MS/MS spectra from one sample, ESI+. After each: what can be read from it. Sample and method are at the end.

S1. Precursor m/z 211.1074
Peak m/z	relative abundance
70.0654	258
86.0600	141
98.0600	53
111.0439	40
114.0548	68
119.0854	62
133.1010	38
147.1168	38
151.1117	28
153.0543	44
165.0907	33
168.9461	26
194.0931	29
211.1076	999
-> Likely formula C10H14N2O3 ([M+H]+, ion C10H15N2O3+). Class: Carboxylic acids and derivatives. Estimated probability 0.70. It comes off at 182 s.
Structure candidates for C10H14N2O3 [M+H]+, most likely first: Cyclic-Pro-hyp, O=C1C2CC(O)CN2C(=O)C2CCCN12, p=0.31 | other, p=0.69
Peak formulas, by exact mass: 70.0654 C4H8N+ | 86.0600 C4H8NO+ | 98.0600 C5H8NO+ | 111.0439 C6H7O2+ | 114.0548 C5H8NO2+ loss of C5H7NO | 119.0854 C9H11+ loss of CH4N2O3 | 153.0543 C8H9O3+ loss of C2H6N2 | 211.1076 C10H15N2O3+ (precursor)

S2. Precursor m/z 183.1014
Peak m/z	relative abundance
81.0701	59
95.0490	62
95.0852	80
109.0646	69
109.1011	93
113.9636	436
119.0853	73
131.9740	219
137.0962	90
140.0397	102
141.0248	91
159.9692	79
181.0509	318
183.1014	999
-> The ion is C10H15O3+. May be an in-source fragment. It comes off at 184 s.

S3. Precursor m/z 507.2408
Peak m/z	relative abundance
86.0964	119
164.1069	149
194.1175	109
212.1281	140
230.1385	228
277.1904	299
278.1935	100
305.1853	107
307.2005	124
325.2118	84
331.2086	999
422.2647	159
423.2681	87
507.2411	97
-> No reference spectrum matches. No confident formula. Neutral losses: C6H8O6 to 331.2086. Low-mass fragments fit 164.1069 C10H14NO+, 86.0964 C5H12N+. It comes off at 186 s.

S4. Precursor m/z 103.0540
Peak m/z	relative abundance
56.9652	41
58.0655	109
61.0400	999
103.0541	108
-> The ion is C8H7+. May be an in-source fragment. Some main peaks are unassigned, so the spectrum may be mixed. It comes off at 182 s.

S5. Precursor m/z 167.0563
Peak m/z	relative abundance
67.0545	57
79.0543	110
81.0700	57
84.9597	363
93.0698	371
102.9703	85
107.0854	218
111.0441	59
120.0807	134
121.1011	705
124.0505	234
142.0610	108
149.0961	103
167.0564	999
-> Likely formula C6H6N4O2 ([M+H]+, ion C6H7N4O2+). Some main peaks are unassigned, so the spectrum may be mixed. It comes off at 180 s.

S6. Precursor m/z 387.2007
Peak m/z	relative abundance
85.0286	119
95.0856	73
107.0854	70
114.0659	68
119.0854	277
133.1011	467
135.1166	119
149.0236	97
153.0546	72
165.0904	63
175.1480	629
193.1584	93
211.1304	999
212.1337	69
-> The ion is C19H31O8+. May be an in-source fragment. Estimated probability 0.99. It comes off at 176 s.
Peak formulas, by exact mass: 85.0286 C4H5O2+ | 95.0856 C7H11+ | 107.0854 C8H11+ | 119.0854 C9H11+ | 133.1011 C10H13+ | 135.1166 C10H15+ | 149.0236 C8H5O3+ | 153.0546 C8H9O3+ | 165.0904 C10H13O2+ | 175.1480 C13H19+ | 193.1584 C13H21O+

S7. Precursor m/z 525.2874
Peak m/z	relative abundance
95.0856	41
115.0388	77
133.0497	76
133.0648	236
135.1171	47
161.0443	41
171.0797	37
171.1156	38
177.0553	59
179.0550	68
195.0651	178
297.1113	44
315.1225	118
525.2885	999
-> Likely undecaethylene glycol, OCCOCCOCCOCCOCCOCCOCCOCCOCCOCCOCCO (C22H46O12, [M+Na]+). Class: Organooxygen compounds. Another ion of the same compound would help confirm this. Estimated probability 0.78. It comes off at 173 s.
Peak formulas, by exact mass: 95.0856 C7H11+ | 115.0388 C5H7O3+ | 133.0497 C5H9O4+ | 133.0648 C9H9O+ | 135.1171 C10H15+ | 161.0443 C6H9O5+ | 171.0797 C12H11O+ | 177.0553 C10H9O3+ | 179.0550 C6H11O6+ | 195.0651 C10H11O4+ | 525.2885 C22H46NaO12+ (precursor)

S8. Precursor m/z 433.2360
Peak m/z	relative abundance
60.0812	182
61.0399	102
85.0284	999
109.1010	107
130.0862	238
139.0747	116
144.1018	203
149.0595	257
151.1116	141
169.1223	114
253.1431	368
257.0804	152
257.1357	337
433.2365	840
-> Likely formula C20H36N2O6S ([M+H]+, ion C20H37N2O6S+). Estimated probability 0.89. It comes off at 182 s.
Structure candidates for C20H36N2O6S [M+H]+, most likely first: CCCCCC=CC(CC(=O)OC(CC(=O)[O-])C[N+](C)(C)C)SCC(N)C(=O)O (in silico), p=0.14 | CCCCCC=CC(CC(=O)OC(CCC(=O)[O-])[N+](C)(C)C)SCC(N)C(=O)O (in silico), p=0.03 | other, p=0.83
Peak formulas, by exact mass: 60.0812 C3H10N+ | 85.0284 C4H5O2+ | 109.1010 C8H13+ | 130.0862 C6H12NO2+ | 139.0747 C8H11O2+ | 144.1018 C7H14NO2+ | 149.0595 C9H9O2+ | 151.1116 C10H15O+ | 169.1223 C10H17O2+ | 253.1431 C14H21O4+ | 257.0804 C7H17N2O6S+ | 257.1357 C17H21S+ | 433.2365 C20H37N2O6S+ (precursor)

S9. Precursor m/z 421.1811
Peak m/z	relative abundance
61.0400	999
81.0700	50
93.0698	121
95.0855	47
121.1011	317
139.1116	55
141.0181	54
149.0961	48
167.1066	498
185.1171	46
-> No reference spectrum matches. Ranked ion formulas (unconfirmed): C17H29N2O10+ 0.83. Top candidate: [M+H]+ of C17H28N2O10. If C17H29N2O10+: peaks explained: 185.1171 C10H17O3+, 167.1066 C10H15O2+, 149.0961 C10H13O+, 141.0181 C6H5O4+, 139.1116 C9H15O+, 121.1011 C9H13+, 95.0855 C7H11+, 93.0698 C7H9+, 81.0700 C6H9+. It comes off at 181 s.

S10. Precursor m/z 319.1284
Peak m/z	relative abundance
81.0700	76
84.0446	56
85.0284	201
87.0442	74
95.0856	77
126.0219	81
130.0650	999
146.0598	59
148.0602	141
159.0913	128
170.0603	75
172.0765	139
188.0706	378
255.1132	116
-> Likely 2-[3-(1H-indol-3-yl)propanoylamino]pentanedioic acid, O=C(O)CCC(NC(=O)CCc1c[nH]c2ccccc12)C(=O)O (C16H18N2O5, [M+H]+). Class: Carboxylic acids and derivatives. Estimated probability 0.72. It comes off at 183 s.
Structure candidates for C16H18N2O5 [M+H]+, most likely first: 2-[3-(1H-indol-3-yl)propanoylamino]pentanedioic acid, O=C(O)CCC(NC(=O)CCc1c[nH]c2ccccc12)C(=O)O, p=0.72 | 2-(3-indol-1-ylpropanoylamino)pentanedioic acid, O=C(O)CCC(NC(=O)CCn1ccc2ccccc21)C(=O)O, p=0.04 | other, p=0.24
Peak formulas, by exact mass: 81.0700 C6H9+ | 84.0446 C4H6NO+ | 85.0284 C4H5O2+ | 87.0442 C4H7O2+ | 95.0856 C7H11+ | 130.0650 C9H8N+ indolylmethyl (quinolinium) | 146.0598 C9H8NO+ | 148.0602 C5H10NO4+ | 159.0913 C10H11N2+ | 170.0603 C11H8NO+ | 172.0765 C11H10NO+ | 188.0706 C11H10NO2+ | 255.1132 C15H15N2O2+ loss of CH2O2 + H2O

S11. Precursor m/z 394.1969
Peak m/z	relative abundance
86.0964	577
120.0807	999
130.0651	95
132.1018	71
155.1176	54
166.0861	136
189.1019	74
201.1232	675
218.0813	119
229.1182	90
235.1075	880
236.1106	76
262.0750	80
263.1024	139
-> Tentatively Leu-Phe-Asp, CC(C)CC(N)C(=O)NC(Cc1ccccc1)C(=O)NC(CC(=O)O)C(=O)O or a related isomer (C19H27N3O6, [M+H]+). Estimated probability 0.52. It comes off at 185 s.
Peak formulas, by exact mass: 86.0964 C5H12N+ | 120.0807 C8H10N+ | 130.0651 C9H8N+ | 132.1018 C6H14NO2+ | 155.1176 C8H15N2O+ | 166.0861 C9H12NO2+ | 189.1019 C11H13N2O+ | 201.1232 C9H17N2O3+ | 218.0813 C12H12NO3+ | 229.1182 C10H17N2O4+ | 235.1075 C12H15N2O3+ | 263.1024 C13H15N2O4+

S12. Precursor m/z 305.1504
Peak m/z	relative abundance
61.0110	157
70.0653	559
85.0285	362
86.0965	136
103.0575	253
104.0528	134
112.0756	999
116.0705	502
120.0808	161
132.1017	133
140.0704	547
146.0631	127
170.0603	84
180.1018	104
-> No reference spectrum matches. No confident formula. Low-mass fragments fit 140.0704 C7H10NO2+, 132.1017 C6H14NO2+, 120.0808 C8H10N+, 116.0705 C5H10NO2+, 112.0756 C6H10NO+, 86.0965 C5H12N+, 85.0285 C4H5O2+, 70.0653 C4H8N+. Often a marker: 120.0808 (phenylalanine immonium), 70.0653 (proline immonium); isomers are possible. It comes off at 187 s.

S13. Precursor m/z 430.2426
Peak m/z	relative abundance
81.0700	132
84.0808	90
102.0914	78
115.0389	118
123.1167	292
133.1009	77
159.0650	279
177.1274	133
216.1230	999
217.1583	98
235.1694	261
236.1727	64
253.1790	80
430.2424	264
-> Likely COC(=O)CCC(=O)OCCN1C(C)(C)CC(OC(=O)CCC(=O)OC)CC1(C)C (C21H35NO8, [M+H]+). Estimated probability 0.72. It comes off at 185 s.
Structure candidates for C21H35NO8 [M+H]+, most likely first: COC(=O)CCC(=O)OCCN1C(C)(C)CC(OC(=O)CCC(=O)OC)CC1(C)C, p=0.72 | other, p=0.28
Peak formulas, by exact mass: 81.0700 C6H9+ | 84.0808 C5H10N+ tetrahydropyridinium (piperidine type) | 102.0914 C5H12NO+ | 115.0389 C5H7O3+ | 123.1167 C9H15+ | 133.1009 C10H13+ | 159.0650 C7H11O4+ | 177.1274 C12H17O+ | 216.1230 C10H18NO4+ | 217.1583 C15H21O+ | 235.1694 C15H23O2+ | 253.1790 C15H25O3+ | 430.2424 C21H36NO8+ (precursor)

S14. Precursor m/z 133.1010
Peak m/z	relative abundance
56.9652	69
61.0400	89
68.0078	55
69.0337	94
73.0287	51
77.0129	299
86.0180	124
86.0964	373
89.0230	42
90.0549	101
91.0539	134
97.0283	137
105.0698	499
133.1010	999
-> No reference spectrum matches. No confident formula. Neutral losses: C2H4 to 105.0698, C3H6 to 91.0539. Low-mass fragments fit 105.0698 C8H9+, 91.0539 C7H7+. Often a marker: 91.0539 (benzyl or tropylium); isomers are possible. It comes off at 187 s.

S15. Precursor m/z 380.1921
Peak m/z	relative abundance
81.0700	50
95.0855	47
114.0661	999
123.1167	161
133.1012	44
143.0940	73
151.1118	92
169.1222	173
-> Tentative composition C16H30NO9+. Another ion of the same compound would help confirm this. It comes off at 178 s.

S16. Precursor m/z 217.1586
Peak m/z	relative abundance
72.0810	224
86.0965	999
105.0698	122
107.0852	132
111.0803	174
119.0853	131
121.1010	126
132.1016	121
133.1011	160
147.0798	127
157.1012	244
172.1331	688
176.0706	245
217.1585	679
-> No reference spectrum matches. No confident formula. Low-mass fragments fit 157.1012 C12H13+, 133.1011 C10H13+, 121.1010 C9H13+, 119.0853 C9H11+, 111.0803 C7H11O+, 107.0852 C8H11+, 105.0698 C8H9+. It comes off at 182 s.

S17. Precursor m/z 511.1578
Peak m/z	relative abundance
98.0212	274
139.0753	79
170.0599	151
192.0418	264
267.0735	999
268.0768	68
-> Tentative composition C26H24N4NaO6+. Estimated probability 0.81. It comes off at 189 s.
Peak formulas, by exact mass: 98.0212 C2H5NNaO2+ | 139.0753 C8H11O2+ | 170.0599 C11H8NO+ | 192.0418 C11H7NNaO+

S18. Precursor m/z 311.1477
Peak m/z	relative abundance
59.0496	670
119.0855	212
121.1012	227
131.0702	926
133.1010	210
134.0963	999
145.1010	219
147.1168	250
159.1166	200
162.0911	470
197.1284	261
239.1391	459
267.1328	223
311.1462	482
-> Tentative composition C16H23O6+. A better scan would help confirm this. Estimated probability 0.71. It comes off at 176 s.
Peak formulas, by exact mass: 59.0496 C3H7O+ | 119.0855 C9H11+ | 121.1012 C9H13+ | 131.0702 C6H11O3+ | 133.1010 C10H13+ | 145.1010 C11H13+ | 147.1168 C11H15+ | 159.1166 C12H15+ | 311.1462 C16H23O6+ (precursor)

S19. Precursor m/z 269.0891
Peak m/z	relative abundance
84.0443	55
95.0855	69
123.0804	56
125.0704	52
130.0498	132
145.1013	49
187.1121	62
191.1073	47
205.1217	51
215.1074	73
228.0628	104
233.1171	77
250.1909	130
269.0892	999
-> Tentative composition C13H14N2NaO3+. Another ion of the same compound would help confirm this. Estimated probability 0.61. It comes off at 181 s.
Peak formulas, by exact mass: 84.0443 C4H6NO+ | 95.0855 C7H11+ | 123.0804 C8H11O+ | 125.0704 C6H9N2O+ | 130.0498 C5H8NO3+ | 145.1013 C11H13+ | 228.0628 C11H11NNaO3+ loss of C2H3N | 269.0892 C13H14N2NaO3+ (precursor)

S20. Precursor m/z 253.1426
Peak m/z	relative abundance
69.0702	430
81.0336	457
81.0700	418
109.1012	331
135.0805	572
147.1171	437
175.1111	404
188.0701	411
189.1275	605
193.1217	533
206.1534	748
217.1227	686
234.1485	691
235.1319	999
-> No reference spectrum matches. No confident formula. Neutral losses: H2O to 235.1319, 2 H2O to 217.1227, C2H4O2 to 193.1217, CH2O2 + H2O to 189.1275. Low-mass fragments fit 147.1171 C11H15+, 135.0805 C9H11O+, 109.1012 C8H13+, 81.0700 C6H9+, 81.0336 C5H5O+, 69.0702 C5H9+. It comes off at 180 s.

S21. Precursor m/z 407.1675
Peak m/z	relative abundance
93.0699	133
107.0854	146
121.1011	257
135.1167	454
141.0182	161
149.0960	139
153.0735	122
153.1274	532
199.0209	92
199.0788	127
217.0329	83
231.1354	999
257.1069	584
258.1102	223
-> Likely formula C19H28O8 ([M+Na]+, ion C19H28NaO8+). Estimated probability 0.74. It comes off at 188 s.
Peak formulas, by exact mass: 93.0699 C7H9+ | 107.0854 C8H11+ | 121.1011 C9H13+ | 135.1167 C10H15+ | 141.0182 C6H5O4+ | 149.0960 C10H13O+ | 153.1274 C10H17O+ | 199.0209 C6H8NaO6+ | 231.1354 C13H20NaO2+

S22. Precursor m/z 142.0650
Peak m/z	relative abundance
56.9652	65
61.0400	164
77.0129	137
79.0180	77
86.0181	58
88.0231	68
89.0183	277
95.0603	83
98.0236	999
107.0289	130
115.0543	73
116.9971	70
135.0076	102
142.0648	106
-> The ion is C10H8N+. May be an in-source fragment. Some main peaks are unassigned, so the spectrum may be mixed. It comes off at 189 s.

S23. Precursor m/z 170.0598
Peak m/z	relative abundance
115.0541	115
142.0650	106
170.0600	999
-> The ion is C11H8NO+. Estimated probability 1.00. It comes off at 188 s.
Structure candidates, most likely first: 3-amino-2-naphthoic acid, Nc1cc2ccccc2cc1C(=O)O as [M+H-H2O]+, p=0.13 | Indoleacrylic acid, O=C(O)C=Cc1c[nH]c2ccccc12 as [M+H-H2O]+, p=0.04 | pyrrolo[1,2-a]indol-4-one, O=C1c2ccccc2-n2cccc21 as [M+H]+, p=0.04 | 2H-indeno[1,2-c]pyrrol-4-one, O=C1c2ccccc2-c2c[nH]cc21 as [M+H]+, p=0.03 | 1H-indeno[1,2-b]pyrrol-4-one, O=C1c2ccccc2-c2[nH]ccc21 as [M+H]+, p=0.03 | other, p=0.73
Peak formulas, by exact mass: 115.0541 C9H7+ loss of C2HNO | 142.0650 C10H8N+ loss of CO | 170.0600 C11H8NO+ (precursor)

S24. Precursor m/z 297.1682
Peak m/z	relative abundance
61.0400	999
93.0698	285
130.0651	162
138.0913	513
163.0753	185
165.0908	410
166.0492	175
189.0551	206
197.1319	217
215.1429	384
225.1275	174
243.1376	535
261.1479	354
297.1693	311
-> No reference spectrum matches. No confident formula. Neutral losses: 2 H2O to 261.1479, 3 H2O to 243.1376. Low-mass fragments fit 138.0913 C8H12NO+, 130.0651 C9H8N+, 93.0698 C7H9+. Often a marker: 130.0651 (indole methylene); isomers are possible. It comes off at 186 s.

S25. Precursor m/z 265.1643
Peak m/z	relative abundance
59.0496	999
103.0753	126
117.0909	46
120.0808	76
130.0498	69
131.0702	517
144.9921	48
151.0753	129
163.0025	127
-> Tentative composition C12H25O6+. Estimated probability 0.54. It comes off at 173 s.
Peak formulas, by exact mass: 59.0496 C3H7O+ | 103.0753 C5H11O2+ | 117.0909 C6H13O2+ | 131.0702 C6H11O3+ | 151.0753 C9H11O2+

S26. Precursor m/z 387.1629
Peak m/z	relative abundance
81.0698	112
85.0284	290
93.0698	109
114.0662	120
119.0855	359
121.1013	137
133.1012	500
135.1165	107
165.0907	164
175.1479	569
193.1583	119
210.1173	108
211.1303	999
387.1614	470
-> Tentative composition C16H28NaO9+. Estimated probability 0.56. It comes off at 176 s.
Peak formulas, by exact mass: 81.0698 C6H9+ | 85.0284 C4H5O2+ | 93.0698 C7H9+ | 119.0855 C9H11+ | 121.1013 C9H13+ | 133.1012 C10H13+ | 135.1165 C10H15+ | 165.0907 C10H13O2+ | 175.1479 C13H19+ | 193.1583 C13H21O+ | 211.1303 C10H20NaO3+ | 387.1614 C16H28NaO9+ (precursor)

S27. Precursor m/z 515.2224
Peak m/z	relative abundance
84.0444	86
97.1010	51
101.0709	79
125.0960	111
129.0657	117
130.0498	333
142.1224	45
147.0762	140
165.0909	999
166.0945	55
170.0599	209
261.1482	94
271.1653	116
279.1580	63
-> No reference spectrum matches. Ranked ion formulas (unconfirmed): C23H35N2O11+ 0.59. If C23H35N2O11+: main product ions: 279.1580 C16H23O4+, 271.1653 C13H23N2O4+, 261.1482 C16H21O3+, 170.0599 C11H8NO+, 165.0909 C10H13O2+, 147.0762 C5H11N2O3+, 142.1224 C8H16NO+, 130.0498 C5H8NO3+, 129.0657 C5H9N2O2+, 125.0960 C8H13O+, 101.0709 C4H9N2O+, 97.1010 C7H13+, 84.0444 C4H6NO+. It comes off at 188 s.

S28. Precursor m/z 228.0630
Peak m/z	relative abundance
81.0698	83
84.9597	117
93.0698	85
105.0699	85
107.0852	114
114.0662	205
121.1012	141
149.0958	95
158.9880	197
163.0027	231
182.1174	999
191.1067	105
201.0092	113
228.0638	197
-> The ion is C11H11NNaO3+. Another ion of the same compound would help confirm this. Some main peaks are unassigned, so the spectrum may be mixed. It comes off at 182 s.

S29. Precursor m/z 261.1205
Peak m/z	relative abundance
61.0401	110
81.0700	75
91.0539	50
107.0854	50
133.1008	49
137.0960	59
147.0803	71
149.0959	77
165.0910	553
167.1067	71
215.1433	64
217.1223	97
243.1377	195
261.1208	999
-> Likely formula C12H18N2O3 ([M+Na]+, ion C12H18N2NaO3+). Another ion of the same compound would help confirm this. Estimated probability 0.79. It comes off at 185 s.
Peak formulas, by exact mass: 81.0700 C6H9+ | 91.0539 C7H7+ | 107.0854 C8H11+ | 133.1008 C10H13+ | 137.0960 C9H13O+ | 147.0803 C10H11O+ | 149.0959 C10H13O+ | 165.0910 C10H13O2+ loss of C2H5N2NaO | 167.1067 C10H15O2+ loss of C2H3N2NaO | 261.1208 C12H18N2NaO3+ (precursor)

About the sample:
Source: Homo sapiens
Acquired on: Q Exactive
This injection: material: urine; method: C18 RP-UHPLC, positive mode, Q Exactive
Dataset: IIN - Seed Urine Data
Tags: Urine, Diabetes, Human
